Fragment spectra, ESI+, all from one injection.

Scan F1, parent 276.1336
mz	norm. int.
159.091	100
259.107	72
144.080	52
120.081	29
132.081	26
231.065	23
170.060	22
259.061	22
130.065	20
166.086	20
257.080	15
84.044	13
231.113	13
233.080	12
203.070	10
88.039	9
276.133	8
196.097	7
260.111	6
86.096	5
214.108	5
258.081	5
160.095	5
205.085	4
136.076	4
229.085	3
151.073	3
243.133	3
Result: Tentatively tryptophylalanine, CC(NC(=O)C(N)Cc1c[nH]c2ccccc12)C(=O)O or a related isomer (C14H17N3O3, [M+H]+). RT 1.1 min.
Possible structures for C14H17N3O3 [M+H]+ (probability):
  tryptophylalanine, CC(NC(=O)C(N)Cc1c[nH]c2ccccc12)C(=O)O: 0.61
  Alanyl-tryptophan, CC(N)C(=O)NC(Cc1c[nH]c2ccccc12)C(=O)O: 0.04
  other: 0.35
Peak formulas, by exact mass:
  84.044: C4H6NO+
  86.096: C5H12N+
  88.039: C3H6NO2+
  120.081: C8H10N+
  130.065: C9H8N+
  132.081: C9H10N+
  144.080: C10H10N+
  159.091: C10H11N2+
  166.086: C9H12NO2+
  170.060: C11H8NO+
  196.097: C10H14NO3+ (loss of C4H4N2)
  203.070: C12H11O3+ (loss of C2H7N3)
  231.113: C13H15N2O2+ (loss of CH3NO)
  259.107: C14H15N2O3+ (loss of NH3)
  276.133: C14H18N3O3+ precursor

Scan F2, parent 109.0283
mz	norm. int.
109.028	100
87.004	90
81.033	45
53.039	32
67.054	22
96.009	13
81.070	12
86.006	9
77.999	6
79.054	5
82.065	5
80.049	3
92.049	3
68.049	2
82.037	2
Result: Composition C6H5O2+; not identified further. RT 1.1 min.

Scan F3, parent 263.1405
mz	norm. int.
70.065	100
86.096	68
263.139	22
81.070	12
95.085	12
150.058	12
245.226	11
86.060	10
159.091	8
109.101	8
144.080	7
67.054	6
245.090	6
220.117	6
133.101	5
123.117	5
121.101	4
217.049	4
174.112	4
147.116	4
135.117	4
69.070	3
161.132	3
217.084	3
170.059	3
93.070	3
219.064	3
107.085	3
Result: Best ion formula, uncertain: C11H23N2O3S+. A better scan would help confirm this. RT 1.2 min.
Possible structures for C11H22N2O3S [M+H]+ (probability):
  Leu-met, CSCCC(NC(=O)C(N)CC(C)C)C(=O)O: 0.21
  H-Ile-Met-OH, CCC(C)C(N)C(=O)NC(CCSC)C(=O)O: 0.03
  other: 0.76
Peak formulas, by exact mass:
  67.054: C5H7+
  70.065: C4H8N+
  81.070: C6H9+
  86.060: C4H8NO+
  86.096: C5H12N+
  95.085: C7H11+
  109.101: C8H13+
  121.101: C9H13+
  123.117: C9H15+
  133.101: C10H13+
  144.080: C10H10N+
  150.058: C5H12NO2S+
  159.091: C10H11N2+
  263.139: C11H23N2O3S+ precursor

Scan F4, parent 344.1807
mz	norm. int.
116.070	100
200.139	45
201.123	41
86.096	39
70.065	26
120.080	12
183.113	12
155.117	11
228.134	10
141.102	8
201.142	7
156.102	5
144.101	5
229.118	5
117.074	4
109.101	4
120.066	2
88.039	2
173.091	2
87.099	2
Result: Tentatively Asp-Ile-Pro, CCC(C)C(NC(=O)C(N)CC(=O)O)C(=O)N1CCCC1C(=O)O or a related isomer (C15H25N3O6, [M+H]+). RT 1.4 min.
Possible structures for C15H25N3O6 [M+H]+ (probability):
  Asp-Ile-Pro, CCC(C)C(NC(=O)C(N)CC(=O)O)C(=O)N1CCCC1C(=O)O: 0.33
  Asp-Leu-Pro, CC(C)CC(NC(=O)C(N)CC(=O)O)C(=O)N1CCCC1C(=O)O: 0.05
  other: 0.62
Peak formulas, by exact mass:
  70.065: C4H8N+
  86.096: C5H12N+
  116.070: C5H10NO2+
  120.080: C8H10N+
  141.102: C7H13N2O+
  144.101: C7H14NO2+
  155.117: C8H15N2O+
  156.102: C8H14NO2+
  183.113: C9H15N2O2+
  200.139: C9H18N3O2+
  201.123: C9H17N2O3+
  228.134: C10H18N3O3+
  229.118: C10H17N2O4+

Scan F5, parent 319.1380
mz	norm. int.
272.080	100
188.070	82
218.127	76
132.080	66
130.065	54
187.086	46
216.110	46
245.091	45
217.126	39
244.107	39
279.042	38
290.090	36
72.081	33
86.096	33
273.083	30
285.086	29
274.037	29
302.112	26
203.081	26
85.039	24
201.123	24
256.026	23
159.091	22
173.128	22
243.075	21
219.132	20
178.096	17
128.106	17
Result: Precursor loses NH3 to 302.112, C2H5NO2 to 244.107. By mass alone: 173.128 C8H17N2O2+, 159.091 C10H11N2+, 132.080 C9H10N+, 130.065 C9H8N+, 128.106 C7H14NO+, 86.096 C5H12N+, 85.039 C3H5N2O+, 72.081 C4H10N+. No confident formula. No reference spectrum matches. RT 1.4 min.

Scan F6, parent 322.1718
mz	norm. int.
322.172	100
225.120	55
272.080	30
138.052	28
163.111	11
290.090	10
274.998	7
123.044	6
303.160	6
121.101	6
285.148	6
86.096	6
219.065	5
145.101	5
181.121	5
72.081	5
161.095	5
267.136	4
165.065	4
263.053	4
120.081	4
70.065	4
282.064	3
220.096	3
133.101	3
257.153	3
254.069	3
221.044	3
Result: By mass alone: 163.111 C11H15O+, 133.101 C10H13+, 123.044 C7H7O2+, 121.101 C9H13+, 120.081 C8H10N+, 86.096 C5H12N+, 72.081 C4H10N+, 70.065 C4H8N+. No confident formula. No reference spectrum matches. RT 1.5 min.

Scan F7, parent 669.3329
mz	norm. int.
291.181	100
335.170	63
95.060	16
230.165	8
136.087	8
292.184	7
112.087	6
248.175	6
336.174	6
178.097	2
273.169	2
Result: The ion at 335.170 would be the monomer if this is a proton-bound dimer. By mass alone: 136.087 C7H10N3+, 112.087 C5H10N3+, 95.060 C5H7N2+. No confident formula. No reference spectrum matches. RT 1.6 min.

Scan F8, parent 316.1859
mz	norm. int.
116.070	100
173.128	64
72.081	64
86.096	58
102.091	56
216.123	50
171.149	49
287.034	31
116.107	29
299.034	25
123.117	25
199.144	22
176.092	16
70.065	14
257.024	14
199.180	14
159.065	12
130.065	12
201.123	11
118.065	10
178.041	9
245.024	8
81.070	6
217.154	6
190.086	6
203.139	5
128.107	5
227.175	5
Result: Tentatively Leu-Ser-Pro, CC(C)CC(N)C(=O)NC(CO)C(=O)N1CCCC1C(=O)O or a related isomer (C14H25N3O5, [M+H]+). RT 1.7 min.
Possible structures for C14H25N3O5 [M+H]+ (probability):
  Ser-Leu-Pro, CC(C)CC(NC(=O)C(N)CO)C(=O)N1CCCC1C(=O)O: 0.13
  Leu-Ser-Pro, CC(C)CC(N)C(=O)NC(CO)C(=O)N1CCCC1C(=O)O: 0.07
  Ser-Ile-Pro, CCC(C)C(NC(=O)C(N)CO)C(=O)N1CCCC1C(=O)O: 0.07
  Thr-Val-Pro, CC(C)C(NC(=O)C(N)C(C)O)C(=O)N1CCCC1C(=O)O: 0.03
  Ile-Ser-Pro, CCC(C)C(N)C(=O)NC(CO)C(=O)N1CCCC1C(=O)O: 0.03
  other: 0.67
Peak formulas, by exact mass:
  70.065: C4H8N+
  72.081: C4H10N+
  81.070: C6H9+
  86.096: C5H12N+
  102.091: C5H12NO+
  116.070: C5H10NO2+
  116.107: C6H14NO+
  118.065: C8H8N+
  123.117: C9H15+
  128.107: C7H14NO+
  130.065: C9H8N+
  159.065: C7H11O4+
  171.149: C9H19N2O+
  173.128: C8H17N2O2+
  176.092: C7H14NO4+
  190.086: C11H12NO2+
  199.144: C10H19N2O2+
  199.180: C11H23N2O+
  201.123: C9H17N2O3+
  203.139: C9H19N2O3+
  216.123: C10H18NO4+
  217.154: C10H21N2O3+ (loss of C4H5NO2)
  227.175: C12H23N2O2+ (loss of C2H3NO3)

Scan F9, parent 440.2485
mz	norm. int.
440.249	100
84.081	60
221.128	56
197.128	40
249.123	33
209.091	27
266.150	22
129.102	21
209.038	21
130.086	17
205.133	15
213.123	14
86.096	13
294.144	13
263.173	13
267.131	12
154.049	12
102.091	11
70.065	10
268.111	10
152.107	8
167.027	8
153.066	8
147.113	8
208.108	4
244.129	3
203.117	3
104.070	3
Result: Best ion formula, uncertain: C20H34N5O6+. This spectrum alone may not be enough to confirm it. RT 1.8 min.
Possible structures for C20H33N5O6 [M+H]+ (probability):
  CC(NC(=O)C1CCCN1C(=O)CNC(=O)C(NC(=O)C1CCCN1)C(C)C)C(=O)O (in silico): 0.10
  other: 0.90
Peak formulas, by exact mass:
  70.065: C4H8N+
  84.081: C5H10N+
  86.096: C5H12N+
  102.091: C5H12NO+
  104.070: C4H10NO2+
  129.102: C6H13N2O+
  130.086: C6H12NO2+
  147.113: C6H15N2O2+
  152.107: C9H14NO+
  153.066: C7H9N2O2+
  154.049: C7H8NO3+
  197.128: C10H17N2O2+
  203.117: C12H15N2O+
  205.133: C12H17N2O+
  208.108: C10H14N3O2+
  209.091: C10H13N2O3+
  213.123: C10H17N2O3+
  221.128: C12H17N2O2+
  244.129: C10H18N3O4+
  249.123: C13H17N2O3+
  263.173: C13H21N5O+•
  266.150: C13H20N3O3+
  267.131: C11H17N5O3+•
  294.144: C14H20N3O4+
  440.249: C20H34N5O6+ precursor

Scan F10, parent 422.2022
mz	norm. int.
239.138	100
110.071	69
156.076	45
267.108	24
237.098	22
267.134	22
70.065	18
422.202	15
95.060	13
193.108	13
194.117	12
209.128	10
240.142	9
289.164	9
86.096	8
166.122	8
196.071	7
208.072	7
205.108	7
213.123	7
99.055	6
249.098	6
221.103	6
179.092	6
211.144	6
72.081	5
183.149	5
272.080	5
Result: Ion C19H28N5O6+, likely [M+H]+ of C19H27N5O6; structure open. RT 1.9 min.
Peak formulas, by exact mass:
  70.065: C4H8N+
  72.081: C4H10N+
  86.096: C5H12N+
  95.060: C5H7N2+
  99.055: C4H7N2O+
  110.071: C5H8N3+
  156.076: C6H10N3O2+
  166.122: C10H16NO+
  179.092: C8H11N4O+
  183.149: C10H19N2O+
  193.108: C9H13N4O+
  194.117: C11H16NO2+
  196.071: C8H10N3O3+
  205.108: C10H13N4O+
  208.072: C9H10N3O3+
  209.128: C11H17N2O2+
  211.144: C11H19N2O2+
  213.123: C10H17N2O3+
  221.103: C10H13N4O2+
  237.098: C10H13N4O3+
  239.138: C12H19N2O3+
  249.098: C11H13N4O3+
  267.108: C11H15N4O4+
  267.134: C13H19N2O4+
  422.202: C19H28N5O6+ precursor

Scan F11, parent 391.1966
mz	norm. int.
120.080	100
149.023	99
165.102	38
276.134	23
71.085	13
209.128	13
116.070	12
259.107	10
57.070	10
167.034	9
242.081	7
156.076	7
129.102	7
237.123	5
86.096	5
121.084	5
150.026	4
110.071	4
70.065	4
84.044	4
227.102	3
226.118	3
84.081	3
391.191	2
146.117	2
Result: Tentatively Phe-Gln-Pro, NC(=O)CCC(NC(=O)C(N)Cc1ccccc1)C(=O)N1CCCC1C(=O)O or a related isomer (C19H26N4O5, [M+H]+). RT 2.0 min.
Possible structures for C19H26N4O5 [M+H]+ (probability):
  Phe-Gln-Pro, NC(=O)CCC(NC(=O)C(N)Cc1ccccc1)C(=O)N1CCCC1C(=O)O: 0.66
  other: 0.34
Peak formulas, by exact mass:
  57.070: C4H9+
  70.065: C4H8N+
  71.085: C5H11+
  86.096: C5H12N+
  110.071: C5H8N3+
  116.070: C5H10NO2+
  120.080: C8H10N+
  129.102: C6H13N2O+
  149.023: C8H5O3+
  156.076: C6H10N3O2+
  165.102: C9H13N2O+
  167.034: C8H7O4+
  209.128: C11H17N2O2+
  237.123: C12H17N2O3+
  242.081: C14H12NO3+
  259.107: C14H15N2O3+
  276.134: C14H18N3O3+

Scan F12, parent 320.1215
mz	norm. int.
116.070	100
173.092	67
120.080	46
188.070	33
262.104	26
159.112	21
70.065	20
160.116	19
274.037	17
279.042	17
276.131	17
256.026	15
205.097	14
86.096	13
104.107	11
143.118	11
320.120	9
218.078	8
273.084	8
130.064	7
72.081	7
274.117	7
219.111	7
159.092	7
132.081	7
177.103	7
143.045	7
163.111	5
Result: Tentatively aspartyltryptophan, NC(CC(=O)O)C(=O)NC(Cc1c[nH]c2ccccc12)C(=O)O or a related isomer (C15H17N3O5, [M+H]+). RT 2.1 min.
Possible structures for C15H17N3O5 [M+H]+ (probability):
  aspartyltryptophan, NC(CC(=O)O)C(=O)NC(Cc1c[nH]c2ccccc12)C(=O)O: 0.35
  other: 0.65
Peak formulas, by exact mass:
  70.065: C4H8N+
  72.081: C4H10N+
  86.096: C5H12N+
  116.070: C5H10NO2+
  120.080: C8H10N+
  130.064: C9H8N+
  132.081: C9H10N+
  143.045: C5H7N2O3+
  159.092: C10H11N2+
  163.111: C11H15O+
  173.092: C7H13N2O3+
  177.103: C10H13N2O+
  188.070: C11H10NO2+
  205.097: C11H13N2O2+
  274.117: C14H16N3O3+ (loss of CH2O2)
  320.120: C15H18N3O5+ precursor

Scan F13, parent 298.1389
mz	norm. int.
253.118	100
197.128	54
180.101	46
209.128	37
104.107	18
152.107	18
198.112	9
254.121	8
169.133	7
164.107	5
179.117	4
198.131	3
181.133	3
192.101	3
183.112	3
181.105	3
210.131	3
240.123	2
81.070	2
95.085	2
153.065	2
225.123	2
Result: Precursor loses CH3NO to 253.118. Ranked ion formulas (unconfirmed): C13H20N3O5+, score 0.64. Top candidate: [M+H]+ of C13H19N3O5. Under C13H20N3O5+: assigned ions: 253.118 C12H17N2O4+, 209.128 C11H17N2O2+, 198.112 C10H16NO3+, 197.128 C10H17N2O2+, 180.101 C10H14NO2+, 179.117 C10H15N2O+, 169.133 C9H17N2O+, 164.107 C10H14NO+, 152.107 C9H14NO+, 104.107 C5H14NO+. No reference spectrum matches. RT 2.2 min.

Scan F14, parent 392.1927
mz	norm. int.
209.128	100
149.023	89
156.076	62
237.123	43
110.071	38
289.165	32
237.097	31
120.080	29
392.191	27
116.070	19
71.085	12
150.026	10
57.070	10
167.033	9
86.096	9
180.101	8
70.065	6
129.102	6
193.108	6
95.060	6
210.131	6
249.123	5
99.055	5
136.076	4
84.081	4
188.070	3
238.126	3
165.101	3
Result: By mass alone: 156.076 C6H10N3O2+, 129.102 C6H13N2O+, 120.080 C8H10N+, 116.070 C5H10NO2+, 110.071 C5H8N3+, 95.060 C5H7N2+, 86.096 C5H12N+, 71.085 C5H11+, 70.065 C4H8N+, 57.070 C4H9+. Ranked ion formulas (unconfirmed): C18H26N5O5+, score 0.18. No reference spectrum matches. RT 2.2 min.

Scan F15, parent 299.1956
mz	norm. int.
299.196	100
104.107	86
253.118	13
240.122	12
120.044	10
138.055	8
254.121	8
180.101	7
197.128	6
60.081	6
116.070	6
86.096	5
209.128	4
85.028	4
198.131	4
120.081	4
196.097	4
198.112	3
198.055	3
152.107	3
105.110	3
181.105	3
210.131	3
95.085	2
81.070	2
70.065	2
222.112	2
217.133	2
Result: Precursor loses C3H9N to 240.122. By mass alone: 138.055 C7H8NO2+, 116.070 C5H10NO2+, 104.107 C5H14NO+, 86.096 C5H12N+, 60.081 C3H10N+. Ranked ion formulas (unconfirmed): C15H27N2O4+, score 0.34. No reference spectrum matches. RT 2.4 min.

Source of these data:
Source: Alternaria
Mass spectrometer: Q Exactive
Sample: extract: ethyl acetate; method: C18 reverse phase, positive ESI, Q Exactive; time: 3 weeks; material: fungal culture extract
Dataset: Chemical and Genetic Fungal Diversity
